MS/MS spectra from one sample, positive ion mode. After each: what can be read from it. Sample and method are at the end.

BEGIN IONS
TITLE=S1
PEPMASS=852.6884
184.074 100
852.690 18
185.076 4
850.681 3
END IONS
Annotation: Probably PC O-42:4, C50H94NO7P, as [M+H]+. A better scan would help confirm this. Elutes at 9.9 min.

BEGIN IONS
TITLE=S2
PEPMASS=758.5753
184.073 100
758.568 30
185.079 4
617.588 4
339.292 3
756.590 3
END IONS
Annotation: Likely formula C42H80NO8P ([M+H]+, ion C42H81NO8P+). Elutes at 9.4 min.

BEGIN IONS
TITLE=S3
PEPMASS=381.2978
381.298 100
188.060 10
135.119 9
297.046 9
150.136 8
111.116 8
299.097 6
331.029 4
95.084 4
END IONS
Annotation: The ion is C21H42NaO4+. This ion alone may not settle the call. Elutes at 10.4 min.

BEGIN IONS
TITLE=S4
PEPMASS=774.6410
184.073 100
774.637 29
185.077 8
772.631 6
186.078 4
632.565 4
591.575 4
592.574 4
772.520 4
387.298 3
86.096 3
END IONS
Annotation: Ion formula probably C44H89NO7P+. Elutes at 9.3 min.

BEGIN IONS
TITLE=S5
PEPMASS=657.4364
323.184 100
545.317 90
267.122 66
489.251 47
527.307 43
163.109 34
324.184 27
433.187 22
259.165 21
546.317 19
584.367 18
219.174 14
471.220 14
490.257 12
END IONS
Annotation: [M+H]+ of C39H60O8; best candidate, uncertain: CC(C)(C)c1cc(CCC(=O)OCC(CO)(CO)COC(=O)CCc2cc(C(C)(C)C)c(O)c(C(C)(C)C)c2)cc(C(C)(C)C)c1O. Elutes at 9.9 min.

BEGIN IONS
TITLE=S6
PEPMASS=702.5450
184.072 100
339.290 48 C21H39O3+
702.546 45
364.262 28
561.524 25 C37H69O3+
340.293 16
185.078 9
279.266 7 C19H35O+
365.265 6
561.470 6
462.284 5
605.547 4 C39H73O4+ (loss of H4NO3P)
311.264 4
562.535 4
END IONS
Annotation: Ion formula probably C39H77NO7P+. Class: Glycerophospholipids. A better scan would help confirm this. Elutes at 9.5 min.

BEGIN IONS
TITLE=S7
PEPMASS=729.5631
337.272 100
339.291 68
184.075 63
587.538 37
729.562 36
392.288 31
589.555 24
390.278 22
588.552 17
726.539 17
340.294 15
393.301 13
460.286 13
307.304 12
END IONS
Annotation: The ion is C41H79NO7P+. What was isolated is the M+1 isotope of that ion. Elutes at 10.6 min.

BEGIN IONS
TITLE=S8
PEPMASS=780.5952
184.073 100
780.591 13 C45H83NO7P+ precursor
361.272 7 C23H37O3+
185.076 6
125.001 6 C2H6O4P+
777.659 4
776.652 3
778.581 3
END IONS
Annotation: Ion formula probably C45H83NO7P+. A better scan would help confirm this. Elutes at 10.4 min.

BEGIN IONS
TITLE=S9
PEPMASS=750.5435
184.073 100
750.545 33 C43H77NO7P+ precursor
361.272 32 C23H37O3+
606.557 27 C42H72NO+
748.622 24
605.549 16 C39H73O4+
390.279 11
747.565 11
387.290 9 C25H39O3+
746.600 7
611.566 6
609.536 6 C38H74O3P+
613.553 6 C41H73O3+
307.292 5
END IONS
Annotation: Ion formula probably C43H77NO7P+. A better scan would help confirm this. Elutes at 9.7 min.

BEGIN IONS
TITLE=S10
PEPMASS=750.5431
184.073 100
361.274 38 C23H37O3+
748.617 38
750.538 35 C43H77NO7P+ precursor
606.554 20 C42H72NO+
387.289 13 C25H39O3+
185.078 13
747.581 13
746.608 12
605.563 8
610.509 8
362.274 7
607.556 7
111.121 7
END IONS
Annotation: Ion formula probably C43H77NO7P+. Elutes at 9.7 min.

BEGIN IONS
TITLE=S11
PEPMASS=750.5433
184.073 100
748.622 45
750.544 31 C43H77NO7P+ precursor
361.276 25
605.546 14
606.551 14
387.286 8 C25H39O3+
390.278 8
392.292 7
609.533 7 C38H74O3P+
611.542 6 C41H71O3+
107.082 6
747.567 6
607.570 6
END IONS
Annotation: Ion formula probably C43H77NO7P+. Elutes at 9.9 min.

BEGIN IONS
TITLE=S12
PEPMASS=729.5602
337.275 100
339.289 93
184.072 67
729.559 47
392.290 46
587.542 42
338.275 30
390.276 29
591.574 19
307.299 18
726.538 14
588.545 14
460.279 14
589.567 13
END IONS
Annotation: Ion formula probably C41H79NO7P+. What was isolated is the M+1 isotope of that ion. Elutes at 10.7 min.

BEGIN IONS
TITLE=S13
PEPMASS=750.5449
184.073 100
750.543 43 C40H81NO7PS+ precursor
748.615 38
361.275 25
606.556 19 C35H77NO4P+
605.545 17
747.579 10
390.281 9
362.275 7
613.546 7
610.520 7
387.294 6
746.620 5
117.069 4 C9H9+
END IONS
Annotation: Ion formula probably C40H81NO7PS+. Elutes at 10.3 min.

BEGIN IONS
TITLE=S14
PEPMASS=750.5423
184.074 100
750.542 62 C43H77NO7P+ precursor
748.622 51
361.276 42
390.277 27
609.520 25
606.557 24 C42H72NO+
747.600 17
605.546 16 C39H73O4+
613.551 15
387.295 13
607.562 13
610.522 10
185.076 9
END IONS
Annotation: Ion formula probably C43H77NO7P+. A better scan would help confirm this. Elutes at 10.2 min.

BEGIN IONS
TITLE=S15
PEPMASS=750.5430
184.073 100
748.618 48
361.275 32
750.539 23 C43H77NO7P+ precursor
606.556 22 C42H72NO+
609.525 15 C41H69O3+
605.541 14
392.286 13
185.072 11
387.292 11
747.566 10
484.288 9
391.284 8 C24H39O4+
746.555 8
END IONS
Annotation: Ion formula probably C43H77NO7P+. Elutes at 9.8 min.

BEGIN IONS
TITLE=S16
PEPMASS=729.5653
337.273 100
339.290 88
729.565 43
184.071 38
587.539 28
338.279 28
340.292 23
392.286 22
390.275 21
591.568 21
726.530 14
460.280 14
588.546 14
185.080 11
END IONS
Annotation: Neutral losses: C2H8NO4P to 588.546. Formula: undetermined. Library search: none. Elutes at 10.7 min.

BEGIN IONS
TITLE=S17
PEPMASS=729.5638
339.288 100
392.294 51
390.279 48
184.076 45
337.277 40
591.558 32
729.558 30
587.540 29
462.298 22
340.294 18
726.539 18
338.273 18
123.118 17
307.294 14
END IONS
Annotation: Formula: undetermined. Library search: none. Elutes at 10.3 min.

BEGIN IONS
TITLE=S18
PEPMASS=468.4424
468.441 100 C29H58NO3+ precursor
368.350 27 C23H46NO2+
311.296 22 C20H39O2+
412.367 8
328.326 7
446.828 4
142.023 4
369.365 3
433.745 3
217.959 3
97.100 3 C7H13+
466.244 3
184.171 3 C11H22NO+
273.007 3
END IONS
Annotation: Ion formula probably C29H58NO3+. Elutes at 9.8 min.
Chance of each structure for C29H57NO3 [M+H]+: CCCCCCCCCCCCCCCCCC(=O)OCCN1C(C)(C)CC(O)CC1(C)C: 14% | something else: 86%

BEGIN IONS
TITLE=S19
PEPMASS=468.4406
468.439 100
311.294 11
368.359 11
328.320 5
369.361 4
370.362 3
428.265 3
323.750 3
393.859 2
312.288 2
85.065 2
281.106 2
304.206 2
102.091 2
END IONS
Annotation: Ion formula probably C29H58NO3+. Elutes at 9.8 min.

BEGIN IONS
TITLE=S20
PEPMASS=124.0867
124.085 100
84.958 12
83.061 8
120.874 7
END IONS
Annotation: Ion formula probably C6H10N3+. Elutes at 9.2 min.

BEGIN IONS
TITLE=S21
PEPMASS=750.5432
184.073 100
748.625 46
750.539 32 C43H77NO7P+ precursor
361.273 26 C23H37O3+
606.554 21 C42H72NO+
387.287 19 C25H39O3+
605.552 17 C39H73O4+
747.587 16
610.527 12 C37H73NO3P+
748.497 9
613.563 7
124.996 7
747.503 7
203.181 7
END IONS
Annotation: Ion formula probably C43H77NO7P+. Class: Glycerophospholipids. Elutes at 9.6 min.

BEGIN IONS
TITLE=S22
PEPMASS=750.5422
184.074 100
748.620 44
361.272 37 C23H37O3+
750.546 34 C43H77NO7P+ precursor
606.552 34
605.553 17 C39H73O4+
390.274 17 C20H41NO4P+
607.556 14
125.000 11 C2H6O4P+
747.566 11
748.524 10
610.528 9 C37H73NO3P+
185.080 9
362.275 9
END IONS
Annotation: Ion formula probably C43H77NO7P+. Elutes at 9.8 min.

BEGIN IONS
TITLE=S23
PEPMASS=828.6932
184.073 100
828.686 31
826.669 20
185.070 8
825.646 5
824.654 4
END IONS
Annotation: A weak lead: SM 42:3;O2, C47H91N2O6P, [M+NH4]+. Elutes at 10.3 min.

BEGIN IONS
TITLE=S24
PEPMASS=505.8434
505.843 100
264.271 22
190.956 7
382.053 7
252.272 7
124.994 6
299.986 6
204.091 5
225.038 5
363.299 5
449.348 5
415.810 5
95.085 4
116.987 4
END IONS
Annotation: Formula: undetermined. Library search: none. Elutes at 9.5 min.

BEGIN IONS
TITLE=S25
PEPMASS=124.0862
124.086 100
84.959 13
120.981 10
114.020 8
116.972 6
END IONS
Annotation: Ion formula probably C6H10N3+. Elutes at 9.2 min.

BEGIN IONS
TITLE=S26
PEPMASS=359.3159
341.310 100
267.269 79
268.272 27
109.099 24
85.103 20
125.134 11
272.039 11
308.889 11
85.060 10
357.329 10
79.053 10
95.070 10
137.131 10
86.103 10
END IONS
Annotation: The ion is C21H43O4+. Elutes at 10.4 min.

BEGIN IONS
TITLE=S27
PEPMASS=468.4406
468.440 100 C29H58NO3+ precursor
368.350 25 C23H46NO2+
311.291 13 C20H39O2+
123.116 5 C9H15+
338.205 4
427.319 4
312.284 3
328.321 3 C20H42NO2+
81.066 3
369.351 3
446.040 2
436.345 2
311.327 2
354.333 2 C22H44NO2+
END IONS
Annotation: Ion formula probably C29H58NO3+. Elutes at 9.8 min.
Chance of each structure for C29H57NO3 [M+H]+: CCCCCCCCCCCCCCCCCC(=O)OCCN1C(C)(C)CC(O)CC1(C)C: 15% | CCCCCCCCCCCCCCCCCCOC(=O)CN1C(C)(C)CC(O)CC1(C)C: 4% | something else: 81%

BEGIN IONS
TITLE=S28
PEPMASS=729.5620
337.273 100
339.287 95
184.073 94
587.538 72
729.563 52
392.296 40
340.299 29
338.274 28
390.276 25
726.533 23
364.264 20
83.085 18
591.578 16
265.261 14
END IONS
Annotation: Probably PE O-36:3, C41H78NO7P, as [M+H]+. What was isolated is the M+1 isotope of that ion. Elutes at 10.6 min.

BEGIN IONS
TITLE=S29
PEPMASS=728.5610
337.272 100 C21H37O3+
728.556 93 C41H79NO7P+ precursor
339.286 73 C21H39O3+
184.075 65
725.531 65
361.272 41 C23H37O3+
362.275 34
392.293 28
364.260 26
584.511 24 C35H71NO3P+
338.270 23 C20H36NO3+
591.567 21 C39H75O3+
294.315 20 C20H40N+
588.542 18 C35H75NO3P+
END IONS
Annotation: Ion formula probably C41H79NO7P+. Elutes at 10.6 min.

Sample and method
Organism or sample type: Homo sapiens
MS platform: maXis
Run details: blank injection
Clinical group: cystic fibrosis
Material: sputum
Method: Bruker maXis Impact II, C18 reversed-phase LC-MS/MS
Extract: ethyl acetate and methanol
Project: Longitudinal CF Sputum Samples
